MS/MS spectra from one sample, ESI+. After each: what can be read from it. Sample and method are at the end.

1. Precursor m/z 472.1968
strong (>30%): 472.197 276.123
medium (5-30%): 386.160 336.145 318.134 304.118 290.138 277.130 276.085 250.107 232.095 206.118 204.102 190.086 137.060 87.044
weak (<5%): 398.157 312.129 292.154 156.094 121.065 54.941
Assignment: Low-mass fragments fit 87.044 C4H7O2+. Eluted at 399 s.

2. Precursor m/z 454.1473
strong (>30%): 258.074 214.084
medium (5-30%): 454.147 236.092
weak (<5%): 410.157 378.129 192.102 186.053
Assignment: Candidate ion formulas, none certain: C22H25NNaO8+ (score 0.61, explains 100%). Top candidate: [M+Na]+ of C22H25NO8. If C22H25NNaO8+: main product ions: 258.074 C12H13NNaO4+, 236.092 C12H14NO4+, 214.084 C11H13NNaO2+. Eluted at 379 s.

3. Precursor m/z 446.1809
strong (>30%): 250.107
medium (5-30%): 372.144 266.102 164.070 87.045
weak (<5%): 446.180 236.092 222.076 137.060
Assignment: Best ion formula, uncertain: C23H28NO8+. Confidence 0.80. Eluted at 381 s.
Peaks: m/z 87.045 C4H7O2+; m/z 164.070 C9H10NO2+; m/z 250.107 C13H16NO4+; m/z 266.102 C13H16NO5+; m/z 372.144 C20H22NO6+ loss of C3H6O2; m/z 446.180 C23H28NO8+ precursor

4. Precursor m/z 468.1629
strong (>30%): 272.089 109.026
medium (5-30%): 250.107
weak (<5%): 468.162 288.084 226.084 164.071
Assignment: Best ion formula, uncertain: C23H27NNaO8+. This ion alone may not settle the call. Confidence 0.78. Eluted at 381 s.
Peaks: m/z 109.026 C4H6NaO2+; m/z 250.107 C13H16NO4+; m/z 272.089 C13H15NNaO4+; m/z 468.162 C23H27NNaO8+ precursor

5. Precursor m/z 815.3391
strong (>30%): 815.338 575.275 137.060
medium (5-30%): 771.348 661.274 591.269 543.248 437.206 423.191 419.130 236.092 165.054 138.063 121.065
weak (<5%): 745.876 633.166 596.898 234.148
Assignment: Low-mass fragments fit 121.065 C8H9O+. Eluted at 372 s.

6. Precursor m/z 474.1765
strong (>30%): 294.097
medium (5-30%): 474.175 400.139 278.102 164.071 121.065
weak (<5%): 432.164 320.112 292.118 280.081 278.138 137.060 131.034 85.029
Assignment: Candidate ion formulas, none certain: C24H28NO9+ (score 0.62, explains 95%). If C24H28NO9+: fragments: 400.139 C21H22NO7+, 294.097 C14H16NO6+, 278.102 C14H16NO5+, 164.071 C9H10NO2+, 121.065 C8H9O+. Eluted at 370 s.

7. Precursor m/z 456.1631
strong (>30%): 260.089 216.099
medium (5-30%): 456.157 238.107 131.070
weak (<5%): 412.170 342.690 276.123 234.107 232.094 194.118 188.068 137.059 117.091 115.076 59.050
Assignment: Candidate ion formulas, none certain: C22H27NNaO8+ (score 0.55, explains 87%); C17H31NO11P+ (score 0.35, explains 87%). Top candidate: [M+Na]+ of C22H27NO8. If C22H27NNaO8+: peaks explained: 260.089 C12H15NNaO4+, 238.107 C12H16NO4+, 216.099 C11H15NNaO2+, 131.070 C6H11O3+. Eluted at 387 s.

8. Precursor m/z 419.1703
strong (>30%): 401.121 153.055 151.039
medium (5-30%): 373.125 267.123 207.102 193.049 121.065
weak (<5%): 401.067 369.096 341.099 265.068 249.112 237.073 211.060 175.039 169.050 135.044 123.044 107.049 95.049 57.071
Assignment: Best ion formula, uncertain: C22H27O8+. Confidence 0.69. Eluted at 385 s.
Peaks: m/z 121.065 C8H9O+; m/z 151.039 C8H7O3+; m/z 153.055 C8H9O3+; m/z 193.049 C10H9O4+; m/z 207.102 C12H15O3+; m/z 267.123 C14H19O5+

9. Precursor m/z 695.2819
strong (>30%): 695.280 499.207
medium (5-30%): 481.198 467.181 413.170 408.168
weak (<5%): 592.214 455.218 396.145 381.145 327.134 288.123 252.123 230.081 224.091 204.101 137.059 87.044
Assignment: Candidate ion formulas, none certain: C36H43N2O12+ (score 0.09, explains 94%). Eluted at 399 s.

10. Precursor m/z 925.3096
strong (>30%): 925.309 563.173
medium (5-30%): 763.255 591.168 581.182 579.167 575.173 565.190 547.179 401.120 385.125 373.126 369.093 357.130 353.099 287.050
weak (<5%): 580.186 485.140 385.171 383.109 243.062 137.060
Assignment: Unknown. Eluted at 372 s.

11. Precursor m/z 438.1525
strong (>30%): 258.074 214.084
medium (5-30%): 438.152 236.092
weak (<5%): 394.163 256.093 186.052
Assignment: Candidate ion formulas, none certain: C22H25NNaO7+ (score 0.45, explains 96%); C17H29NO10P+ (score 0.41, explains 96%). Eluted at 406 s.

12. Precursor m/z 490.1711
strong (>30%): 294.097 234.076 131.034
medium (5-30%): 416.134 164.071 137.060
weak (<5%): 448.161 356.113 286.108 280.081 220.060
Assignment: Best ion formula, uncertain: C24H28NO10+. Confidence 0.50. Eluted at 376 s.
Peaks: m/z 131.034 C5H7O4+; m/z 164.071 C9H10NO2+; m/z 234.076 C12H12NO4+; m/z 294.097 C14H16NO6+; m/z 356.113 C19H18NO6+; m/z 416.134 C21H22NO8+ loss of C3H6O2

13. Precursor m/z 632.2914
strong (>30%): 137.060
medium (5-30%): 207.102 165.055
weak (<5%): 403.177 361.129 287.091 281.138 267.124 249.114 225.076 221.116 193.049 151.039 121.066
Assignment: C29H46NO14+; most likely C29H42O14 as [M+NH4]+. No structure assigned. Confidence 0.88. Eluted at 376 s.
Peaks: m/z 165.055 C9H9O3+; m/z 207.102 C12H15O3+

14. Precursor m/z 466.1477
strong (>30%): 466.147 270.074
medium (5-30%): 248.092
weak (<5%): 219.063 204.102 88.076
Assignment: Candidate ion formulas, none certain: C23H25NNaO8+ (score 0.25, explains 93%). Eluted at 392 s.

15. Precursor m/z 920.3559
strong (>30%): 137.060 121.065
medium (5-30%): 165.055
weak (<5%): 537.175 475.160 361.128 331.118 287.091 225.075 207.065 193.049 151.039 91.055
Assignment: Low-mass fragments fit 121.065 C8H9O+. Eluted at 371 s.

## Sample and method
Species: Olea europaea
MS platform: Orbitrap Fusion
Sample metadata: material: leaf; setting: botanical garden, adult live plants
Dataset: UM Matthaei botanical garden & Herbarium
Keywords: Plant peptides
